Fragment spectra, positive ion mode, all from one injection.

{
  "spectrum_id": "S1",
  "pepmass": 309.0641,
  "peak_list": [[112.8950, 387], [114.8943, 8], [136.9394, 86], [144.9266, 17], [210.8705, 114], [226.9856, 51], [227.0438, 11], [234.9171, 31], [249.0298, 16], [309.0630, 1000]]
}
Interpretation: Reads as inorganic or metal-containing ion. Confidence 0.80. tR 0.4 min.

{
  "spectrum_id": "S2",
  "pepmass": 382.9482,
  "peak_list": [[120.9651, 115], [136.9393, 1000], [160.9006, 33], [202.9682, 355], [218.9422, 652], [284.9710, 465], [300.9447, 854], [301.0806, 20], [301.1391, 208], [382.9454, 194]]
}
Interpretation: Reads as inorganic or metal-containing ion. Confidence 0.80. tR 0.5 min.

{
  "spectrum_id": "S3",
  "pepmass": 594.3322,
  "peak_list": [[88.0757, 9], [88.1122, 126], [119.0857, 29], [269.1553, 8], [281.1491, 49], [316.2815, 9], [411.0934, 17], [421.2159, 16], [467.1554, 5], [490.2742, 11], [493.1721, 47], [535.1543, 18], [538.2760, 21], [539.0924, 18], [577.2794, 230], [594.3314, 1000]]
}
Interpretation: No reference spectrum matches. No confident formula. Low-mass fragments fit 119.0857 C9H11+, 88.1122 C5H14N+. tR 1.0 min.

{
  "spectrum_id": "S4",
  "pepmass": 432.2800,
  "peak_list": [[89.0602, 146, "C4H9O2+ (piece *CCOCCO)"], [133.0851, 241, "C6H13O3+ (piece *CCOCCOCCO)"], [177.1115, 104, "C8H17O4+ (piece *CCOCCOCCOCCO)"], [186.9951, 40], [221.1364, 34], [265.1634, 21], [268.9986, 120], [309.1933, 21], [327.2012, 29], [371.2278, 35], [414.3013, 25], [415.2531, 1000, "C18H39O10+ (loss of NH3)"], [432.2802, 885, "precursor"]]
}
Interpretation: [M+NH4]+ of C18H38O10, probably Nonaethylene glycol, OCCOCCOCCOCCOCCOCCOCCOCCOCCO. Likely class: Organooxygen compounds. Confidence 0.85. tR 0.4 min.
Ranked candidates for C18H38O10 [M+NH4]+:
- 0.85 Nonaethylene glycol, OCCOCCOCCOCCOCCOCCOCCOCCOCCO
- 0.15 other

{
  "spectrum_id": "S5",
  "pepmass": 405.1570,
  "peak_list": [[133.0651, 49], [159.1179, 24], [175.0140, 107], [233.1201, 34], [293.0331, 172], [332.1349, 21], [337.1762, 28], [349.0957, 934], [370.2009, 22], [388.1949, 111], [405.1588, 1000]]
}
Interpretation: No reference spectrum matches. Tentative formulas, best first: C20H26N2O5P+, score 0.09. Neutral losses: C4H8 to 349.0957. tR 0.9 min.

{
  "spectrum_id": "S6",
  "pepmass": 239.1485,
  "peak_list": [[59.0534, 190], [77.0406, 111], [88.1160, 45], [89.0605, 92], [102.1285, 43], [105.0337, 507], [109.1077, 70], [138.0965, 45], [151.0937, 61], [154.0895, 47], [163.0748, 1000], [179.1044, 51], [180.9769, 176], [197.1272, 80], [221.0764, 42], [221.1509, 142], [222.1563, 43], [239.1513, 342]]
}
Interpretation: Ion formula probably C10H23O6+. The call may need more than this one scan. Much of the strong signal is not assigned to this ion. tR 0.1 min.

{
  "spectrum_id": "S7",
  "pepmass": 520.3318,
  "peak_list": [[89.0601, 65, "C4H9O2+ (piece *CCOCCO)"], [114.8922, 26], [133.0848, 128, "C6H13O3+ (piece *CCOCCOCCO)"], [177.1118, 84, "C8H17O4+ (piece *CCOCCOCCOCCO)"], [202.9680, 27, "C2H3O11+"], [221.1376, 26, "C10H21O5+ (piece *CCOCCOCCOCCOCCO)"], [268.8308, 23], [268.9985, 39], [284.9723, 43], [353.2173, 33], [397.2427, 28], [415.2566, 24], [438.9386, 58], [459.2755, 32], [481.2617, 29], [502.1896, 26], [503.3052, 473, "C22H47O12+ (loss of NH3)"], [520.3325, 1000, "precursor"]]
}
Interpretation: [M+NH4]+ of C22H46O12, probably undecaethylene glycol, OCCOCCOCCOCCOCCOCCOCCOCCOCCOCCOCCO. Confidence 0.73. tR 0.4 min.
Ranked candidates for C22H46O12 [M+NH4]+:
- 0.73 undecaethylene glycol, OCCOCCOCCOCCOCCOCCOCCOCCOCCOCCOCCO
- 0.27 other

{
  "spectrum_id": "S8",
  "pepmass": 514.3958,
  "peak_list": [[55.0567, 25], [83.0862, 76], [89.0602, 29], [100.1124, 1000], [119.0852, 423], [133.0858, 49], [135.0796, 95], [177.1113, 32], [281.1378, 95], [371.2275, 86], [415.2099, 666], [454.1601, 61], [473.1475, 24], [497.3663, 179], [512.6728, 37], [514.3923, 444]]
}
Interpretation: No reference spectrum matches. No confident formula. Low-mass fragments fit 119.0852 C9H11+, 100.1124 C6H14N+, 83.0862 C6H11+. tR 0.9 min.

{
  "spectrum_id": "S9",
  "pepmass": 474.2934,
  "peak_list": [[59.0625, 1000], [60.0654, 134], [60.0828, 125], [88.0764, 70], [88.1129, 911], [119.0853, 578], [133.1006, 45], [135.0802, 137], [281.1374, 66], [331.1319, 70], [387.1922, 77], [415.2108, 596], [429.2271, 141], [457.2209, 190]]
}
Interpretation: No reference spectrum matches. No confident formula. Low-mass fragments fit 119.0853 C9H11+, 88.1129 C5H14N+, 88.0764 C4H10NO+. tR 0.8 min.

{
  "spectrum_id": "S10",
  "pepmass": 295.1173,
  "peak_list": [[97.0315, 26], [105.0710, 29], [121.1031, 20], [127.0380, 61, "C6H7O3+"], [133.0647, 1000, "C9H9O+"], [145.0512, 34], [149.0233, 43, "C8H5O3+"], [151.0746, 34], [259.2037, 23], [277.1085, 69, "C15H17O5+ (loss of H2O)"], [277.1482, 57], [277.2149, 114], [295.1167, 310, "precursor"]]
}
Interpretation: Ion formula probably C15H19O6+. This scan alone may not settle the call. Confidence 0.75. tR 0.6 min.

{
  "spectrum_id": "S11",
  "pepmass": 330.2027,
  "peak_list": [[79.0555, 72], [81.0598, 87], [91.0560, 173], [96.0813, 138, "C6H10N+"], [98.9879, 52], [119.0909, 66], [149.0236, 206, "C8H5O3+"], [171.1154, 55], [205.0845, 101], [230.1167, 163, "C12H17NNaO2+"], [253.2138, 101], [267.1376, 94], [281.2100, 228, "C17H29O3+ (loss of CNNa)"], [295.2251, 124], [312.1950, 656, "C18H27NNaO2+ (loss of H2O)"], [313.1432, 270], [313.2335, 177], [330.2041, 1000, "precursor"]]
}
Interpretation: Ion formula probably C18H29NNaO3+. Confidence 0.66. tR 0.8 min.
Ranked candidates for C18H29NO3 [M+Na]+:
- 0.30 Betaxolol, CC(C)NCC(O)COc1ccc(CCOCC2CC2)cc1
- 0.70 other

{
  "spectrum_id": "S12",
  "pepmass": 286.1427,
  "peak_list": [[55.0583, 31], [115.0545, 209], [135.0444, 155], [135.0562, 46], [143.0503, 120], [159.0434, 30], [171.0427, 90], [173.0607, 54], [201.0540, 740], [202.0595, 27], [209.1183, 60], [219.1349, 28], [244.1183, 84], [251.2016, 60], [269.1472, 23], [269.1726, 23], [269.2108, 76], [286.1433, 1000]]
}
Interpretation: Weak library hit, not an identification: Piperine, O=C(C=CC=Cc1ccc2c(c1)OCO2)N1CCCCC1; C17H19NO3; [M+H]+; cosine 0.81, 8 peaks. Tentative formulas, best first: C10H25NO6P+, score 0.08. Low-mass fragments fit 115.0545 C9H7+. tR 0.6 min.

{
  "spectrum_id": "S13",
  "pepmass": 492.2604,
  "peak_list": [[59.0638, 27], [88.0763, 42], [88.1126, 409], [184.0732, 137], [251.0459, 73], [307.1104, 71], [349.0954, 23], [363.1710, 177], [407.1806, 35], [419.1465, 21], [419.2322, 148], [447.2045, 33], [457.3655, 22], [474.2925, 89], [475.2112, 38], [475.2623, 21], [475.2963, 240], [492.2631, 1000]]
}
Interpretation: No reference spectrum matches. No confident formula. Low-mass fragments fit 88.1126 C5H14N+, 88.0763 C4H10NO+. tR 0.9 min.

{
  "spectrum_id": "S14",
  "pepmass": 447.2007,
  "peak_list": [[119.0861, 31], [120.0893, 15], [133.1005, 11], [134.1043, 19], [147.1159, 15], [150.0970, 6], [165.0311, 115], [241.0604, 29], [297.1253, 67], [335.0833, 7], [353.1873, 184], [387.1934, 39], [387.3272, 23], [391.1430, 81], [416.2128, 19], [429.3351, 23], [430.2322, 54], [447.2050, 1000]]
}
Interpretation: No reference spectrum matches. No confident formula. Low-mass fragments fit 133.1005 C10H13+, 119.0861 C9H11+. tR 0.8 min.

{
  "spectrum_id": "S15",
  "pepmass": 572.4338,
  "peak_list": [[88.1134, 10], [89.0603, 38, "C4H9O2+"], [131.0687, 15], [133.0855, 70, "C6H13O3+"], [177.1119, 20, "C8H17O4+"], [185.1870, 15], [221.1365, 14], [229.2142, 11], [327.2038, 14], [409.1757, 24], [415.2524, 151, "C18H39O10+"], [431.2184, 20], [490.2912, 44], [512.2232, 8], [537.4113, 11], [554.4263, 26, "C28H60NO9+ (loss of H2O)"], [555.4090, 197, "C28H59O10+ (loss of NH3)"], [572.4356, 1000, "precursor"]]
}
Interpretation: [M+NH4]+ of C28H58O10; a weak lead is CCCCCCCCCCOCCOCCOCCOCCOCCOCCOCCOCCOCCO or something close to it. Likely class: Organooxygen compounds. Confidence 0.50. tR 1.1 min.
Ranked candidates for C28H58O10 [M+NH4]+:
- 0.50 CCCCCCCCCCOCCOCCOCCOCCOCCOCCOCCOCCOCCO
- 0.06 CC(C)CCCCCCCOCCOCCOCCOCCOCCOCCOCCOCCOCCO
- 0.44 other

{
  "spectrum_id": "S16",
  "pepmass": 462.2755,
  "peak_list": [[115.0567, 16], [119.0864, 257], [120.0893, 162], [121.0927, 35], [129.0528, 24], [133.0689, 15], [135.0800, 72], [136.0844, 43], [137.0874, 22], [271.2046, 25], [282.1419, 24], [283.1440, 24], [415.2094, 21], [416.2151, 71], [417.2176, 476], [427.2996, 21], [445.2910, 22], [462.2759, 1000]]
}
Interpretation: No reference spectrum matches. Tentative formulas, best first: C28H36N3O3+, score 0.15. Neutral losses: C2H7N to 417.2176. Low-mass fragments fit 119.0864 C9H11+. tR 0.6 min.

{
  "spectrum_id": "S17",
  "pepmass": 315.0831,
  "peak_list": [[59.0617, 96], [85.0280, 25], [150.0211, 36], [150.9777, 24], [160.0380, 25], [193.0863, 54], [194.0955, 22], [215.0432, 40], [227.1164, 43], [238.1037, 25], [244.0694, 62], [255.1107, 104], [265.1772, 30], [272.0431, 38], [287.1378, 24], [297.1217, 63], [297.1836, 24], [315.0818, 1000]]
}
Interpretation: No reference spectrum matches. No confident formula. Low-mass fragments fit 85.0280 C4H5O2+. tR 0.5 min.

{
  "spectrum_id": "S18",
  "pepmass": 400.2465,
  "peak_list": [[88.0763, 171, "C4H10NO+"], [88.1128, 1000, "C5H14N+"], [119.0871, 62], [133.0642, 145, "C9H9O+"], [157.1041, 23], [159.1172, 43, "C12H15+"], [169.1027, 28], [187.1106, 88, "C13H15O+"], [233.1179, 184, "C14H17O3+"], [339.9943, 29], [344.1302, 59], [383.1863, 47], [383.2981, 24], [400.2458, 138, "precursor"]]
}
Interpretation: Ion formula probably C22H35NNaO4+. Another ion of the same compound would help confirm this. Confidence 0.67. tR 1.1 min.

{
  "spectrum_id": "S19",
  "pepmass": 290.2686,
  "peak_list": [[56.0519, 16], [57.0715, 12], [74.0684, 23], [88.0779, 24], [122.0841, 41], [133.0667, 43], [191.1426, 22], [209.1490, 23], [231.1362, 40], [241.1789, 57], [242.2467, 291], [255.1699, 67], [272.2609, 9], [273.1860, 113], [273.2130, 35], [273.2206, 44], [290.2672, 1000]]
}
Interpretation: Ion formula probably C16H36NO3+. tR 1.2 min.

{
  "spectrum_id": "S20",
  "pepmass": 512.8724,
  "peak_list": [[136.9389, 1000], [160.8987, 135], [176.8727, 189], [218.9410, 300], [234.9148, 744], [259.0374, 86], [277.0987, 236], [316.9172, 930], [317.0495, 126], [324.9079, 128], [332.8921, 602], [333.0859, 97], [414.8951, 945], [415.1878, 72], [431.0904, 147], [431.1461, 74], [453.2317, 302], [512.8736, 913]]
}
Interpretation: Reads as inorganic or metal-containing ion. Confidence 0.80. tR 0.5 min.

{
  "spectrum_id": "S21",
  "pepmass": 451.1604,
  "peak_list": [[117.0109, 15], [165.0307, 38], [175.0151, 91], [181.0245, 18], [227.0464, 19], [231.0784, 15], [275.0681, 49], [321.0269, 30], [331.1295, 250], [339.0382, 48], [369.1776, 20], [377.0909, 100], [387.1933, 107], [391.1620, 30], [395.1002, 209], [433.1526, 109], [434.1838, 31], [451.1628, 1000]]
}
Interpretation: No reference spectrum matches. Tentative formulas, best first: C21H28N2O7P+, score 0.17. Neutral losses: C4H8 to 395.1002. tR 0.9 min.

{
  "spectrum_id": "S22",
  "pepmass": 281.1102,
  "peak_list": [[57.0358, 39], [61.0305, 29], [69.0353, 155], [83.0501, 43, "C5H7O+"], [85.0292, 57, "C4H5O2+"], [91.0402, 23], [91.0552, 64, "C7H7+"], [105.0697, 31], [107.0858, 268, "C8H11+"], [111.0443, 40, "C6H7O2+"], [119.0855, 69, "C9H11+"], [129.0544, 113, "C6H9O3+"], [135.0801, 1000, "C9H11O+"], [147.0648, 140, "C6H11O4+"], [149.0235, 41, "C8H5O3+"], [150.0261, 54], [151.0280, 73]]
}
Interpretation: Ion C13H17N2O5+, likely [M+H]+ of C13H16N2O5; structure open. Confidence 0.74. tR 0.5 min.

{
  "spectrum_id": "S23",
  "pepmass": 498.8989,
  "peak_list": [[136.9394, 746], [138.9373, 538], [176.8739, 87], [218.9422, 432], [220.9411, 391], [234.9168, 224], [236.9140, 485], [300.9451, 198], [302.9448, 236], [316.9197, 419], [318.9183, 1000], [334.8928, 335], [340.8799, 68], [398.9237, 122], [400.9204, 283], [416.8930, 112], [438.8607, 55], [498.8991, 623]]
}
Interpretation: Reads as inorganic or metal-containing ion. Confidence 0.80. tR 0.4 min.

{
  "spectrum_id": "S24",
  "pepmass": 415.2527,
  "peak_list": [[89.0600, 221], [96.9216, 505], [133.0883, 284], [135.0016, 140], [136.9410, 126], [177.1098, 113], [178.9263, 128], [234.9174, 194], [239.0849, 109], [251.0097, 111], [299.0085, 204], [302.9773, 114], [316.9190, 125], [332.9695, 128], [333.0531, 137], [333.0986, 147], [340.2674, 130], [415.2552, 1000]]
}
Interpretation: Ion formula probably C18H39O10+. tR 0.4 min.

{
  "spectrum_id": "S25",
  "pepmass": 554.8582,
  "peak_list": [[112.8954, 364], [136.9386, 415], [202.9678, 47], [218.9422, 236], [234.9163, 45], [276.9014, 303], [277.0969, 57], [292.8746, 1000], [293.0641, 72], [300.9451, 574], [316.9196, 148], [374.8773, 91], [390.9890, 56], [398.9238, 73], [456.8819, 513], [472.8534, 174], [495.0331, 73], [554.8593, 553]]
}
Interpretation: Reads as inorganic or metal-containing ion. Confidence 0.80. tR 0.4 min.

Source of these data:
Species: Homo sapiens
Preparation in this study: Serum lipid extraction.
Clinical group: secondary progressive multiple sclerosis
Method: LC-QTOF positive mode
Material: serum
Title: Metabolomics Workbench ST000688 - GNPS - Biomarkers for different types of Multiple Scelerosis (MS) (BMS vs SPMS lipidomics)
Tags: Metabolomics Workbench, ST000688, MS analysis
